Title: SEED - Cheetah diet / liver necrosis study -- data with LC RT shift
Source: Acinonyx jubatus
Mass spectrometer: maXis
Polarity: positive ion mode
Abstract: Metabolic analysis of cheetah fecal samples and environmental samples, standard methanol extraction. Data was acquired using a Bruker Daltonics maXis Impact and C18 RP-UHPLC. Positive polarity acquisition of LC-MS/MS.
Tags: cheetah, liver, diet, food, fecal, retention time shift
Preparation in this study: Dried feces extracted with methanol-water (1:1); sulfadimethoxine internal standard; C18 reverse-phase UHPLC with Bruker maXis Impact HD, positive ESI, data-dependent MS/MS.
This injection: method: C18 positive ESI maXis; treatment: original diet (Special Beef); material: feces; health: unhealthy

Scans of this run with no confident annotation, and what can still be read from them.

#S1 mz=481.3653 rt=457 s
95.0868 14
161.1327 18 C12H17+
163.1477 24 C12H19+
203.1785 21 C15H23+
215.1796 16 C16H23+
229.1949 18 C17H25+
247.2073 13
423.3609 28
441.3722 13
481.3662 100 precursor
Assignment: Ion C30H50NaO3+, likely [M+Na]+ of C30H50O3; structure open. (p = 0.85)

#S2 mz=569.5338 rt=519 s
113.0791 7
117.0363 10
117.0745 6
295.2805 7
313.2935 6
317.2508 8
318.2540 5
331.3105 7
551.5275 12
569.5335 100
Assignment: Reads as inorganic or metal-containing ion. A better scan would help confirm this. (p = 0.77)

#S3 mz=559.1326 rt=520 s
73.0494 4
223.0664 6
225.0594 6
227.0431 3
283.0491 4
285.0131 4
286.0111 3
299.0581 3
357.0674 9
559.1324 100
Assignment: Reads as siloxane background ion. A better scan would help confirm this. (p = 0.93)
